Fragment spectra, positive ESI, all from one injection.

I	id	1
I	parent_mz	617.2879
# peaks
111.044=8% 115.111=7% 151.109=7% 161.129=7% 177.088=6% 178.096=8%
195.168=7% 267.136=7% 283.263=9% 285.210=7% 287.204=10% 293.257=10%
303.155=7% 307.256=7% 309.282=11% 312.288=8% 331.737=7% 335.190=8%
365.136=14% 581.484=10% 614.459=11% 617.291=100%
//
Best ion formula, uncertain: C31H46NaO11+. This ion alone may not settle the call. Elutes at 9.7 min.

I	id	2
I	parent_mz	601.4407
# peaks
117.088=3% 126.064=4% 128.076=3% 138.097=3% 148.126=4% 158.103=4%
201.145=3% [C11H21O3+] 213.110=4% 279.191=7% 296.190=4% 317.171=14% 318.175=6%
319.181=5% 365.136=6% 365.276=3% [C24H38NaO+] 366.147=4% 411.354=5% [C27H48NaO+] 543.323=3%
598.462=4% 599.435=10% 599.675=3% 601.444=100% [C35H62NaO6+ precursor]
//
C35H62NaO6+; most likely C35H62O6 as [M+Na]+. No structure assigned. This ion alone may not settle the call. Elutes at 9.4 min.

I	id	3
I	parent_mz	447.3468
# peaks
83.899=4% 107.967=4% 108.950=3% 127.079=3% 141.164=8% [C10H21+] 145.121=5% [C8H17O2+]
149.021=100% [C8H5O3+] 150.029=12% 151.024=4% 167.034=44% [C8H7O4+] 167.058=4% 199.070=4%
209.107=4% 307.189=5% [C18H27O4+] 309.285=4% 310.289=4% 313.166=3% 365.133=16%
366.155=4% 405.430=3% 431.377=4% 433.203=5%
//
C28H47O4+; most likely C28H46O4 as [M+H]+. No structure assigned. Elutes at 9.4 min.
Structure candidates for C28H46O4 [M+H]+, most likely first: bis(3-ethyl-2-methylheptan-2-yl) benzene-1,2-dicarboxylate, CCCCC(CC)C(C)(C)OC(=O)c1ccccc1C(=O)OC(C)(C)C(CC)CCCC (0.07); bis(2-propylheptyl) benzene-1,2-dicarboxylate, CCCCCC(CCC)COC(=O)c1ccccc1C(=O)OCC(CCC)CCCCC (0.06); CC(CCC(=O)OC(C)(C)C)C1CCC2C3C(O)CC4CC(=O)CCC4(C)C3CCC12C (0.05); none of these (0.82)

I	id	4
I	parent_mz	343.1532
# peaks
105.032=44% [C7H5O+] 106.035=11% 163.073=100% [C10H11O2+] 164.076=27% 165.084=11% 169.120=5% [C10H17O2+]
309.204=8% 311.219=7% 327.090=7% 341.230=5% 341.260=11%
//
Tentatively Di(propylene glycol) dibenzoate, CC(COCC(C)OC(=O)c1ccccc1)OC(=O)c1ccccc1 or a related isomer (C20H22O5, [M+H]+). A better scan would help confirm this. Elutes at 9.4 min.
Structure candidates for C20H22O5 [M+H]+, most likely first: Di(propylene glycol) dibenzoate, CC(COCC(C)OC(=O)c1ccccc1)OC(=O)c1ccccc1 (0.46); 3-(3-benzoyloxypropoxy)propyl benzoate, O=C(OCCCOCCCOC(=O)c1ccccc1)c1ccccc1 (0.10); 2-(2-benzoyloxypropoxy)propyl benzoate, CC(COC(=O)c1ccccc1)OCC(C)OC(=O)c1ccccc1 (0.08); none of these (0.36)

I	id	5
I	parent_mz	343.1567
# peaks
105.033=33% [C7H5O+] 106.040=7% 163.073=100% [C10H11O2+] 164.079=26% 172.083=9% 223.133=4% [C13H19O3+]
289.173=6% 293.216=7% 307.178=6% 309.211=8% 311.221=7% 327.078=7%
341.260=4%
//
[M+H]+ of C20H22O5; probably Di(propylene glycol) dibenzoate, CC(COCC(C)OC(=O)c1ccccc1)OC(=O)c1ccccc1 or a near isomer. A better scan would help confirm this. Elutes at 9.4 min.
Structure candidates for C20H22O5 [M+H]+, most likely first: Di(propylene glycol) dibenzoate, CC(COCC(C)OC(=O)c1ccccc1)OC(=O)c1ccccc1 (0.46); 3-(3-benzoyloxypropoxy)propyl benzoate, O=C(OCCCOCCCOC(=O)c1ccccc1)c1ccccc1 (0.10); 2-(2-benzoyloxypropoxy)propyl benzoate, CC(COC(=O)c1ccccc1)OCC(C)OC(=O)c1ccccc1 (0.08); none of these (0.36)

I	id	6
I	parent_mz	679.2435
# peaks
115.111=5% [C7H15O+] 116.122=5% 143.104=5% 174.155=5% 232.178=5% [C14H22N3+] 263.163=5%
267.159=7% 283.260=17% 284.259=8% 327.755=8% 331.241=7% 337.103=55%
338.108=22% 344.171=5% 365.134=100% 366.139=36% 463.382=7% 676.474=8%
676.611=8% 677.448=7% 677.541=9% 677.603=9%
//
Best ion formula, uncertain: C35H35N8O5S+. Elutes at 9.4 min.
Structure candidates for C35H34N8O5S [M+H]+, most likely first: [C-]#[N+]C(=Cc1cc2c(s1)-c1ccc(N(C)CCOC(=O)NCc3ccc(COc4nc(N)nc5nc[nH]c45)cc3)cc1C2(C)C)C(=O)OC (0.20); COC(=O)C(C#N)=Cc1cc2c(s1)-c1ccc(N(C)CCOC(=O)NCc3ccc(COc4nc(N)nc5nc[nH]c45)cc3)cc1C2(C)C (0.10); none of these (0.70)

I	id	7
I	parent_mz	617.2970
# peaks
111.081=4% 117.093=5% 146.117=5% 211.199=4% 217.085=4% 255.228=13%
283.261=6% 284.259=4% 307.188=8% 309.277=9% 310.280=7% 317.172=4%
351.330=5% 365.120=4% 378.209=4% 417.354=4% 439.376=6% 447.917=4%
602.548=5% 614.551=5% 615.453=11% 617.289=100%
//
Best ion formula, uncertain: C31H46NaO11+. This ion alone may not settle the call. Elutes at 9.6 min.

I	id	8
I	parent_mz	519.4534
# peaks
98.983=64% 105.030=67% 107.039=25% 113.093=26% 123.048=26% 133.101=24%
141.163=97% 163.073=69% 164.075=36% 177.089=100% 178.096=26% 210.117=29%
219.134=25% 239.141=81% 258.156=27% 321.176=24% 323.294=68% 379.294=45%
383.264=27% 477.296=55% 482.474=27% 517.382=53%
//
Best ion formula, uncertain: C30H64O4P+. Much of the strong signal is not assigned to this ion. Elutes at 9.4 min.

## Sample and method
Source: Homo sapiens
Mass spectrometer: maXis
Material: skin swab
Data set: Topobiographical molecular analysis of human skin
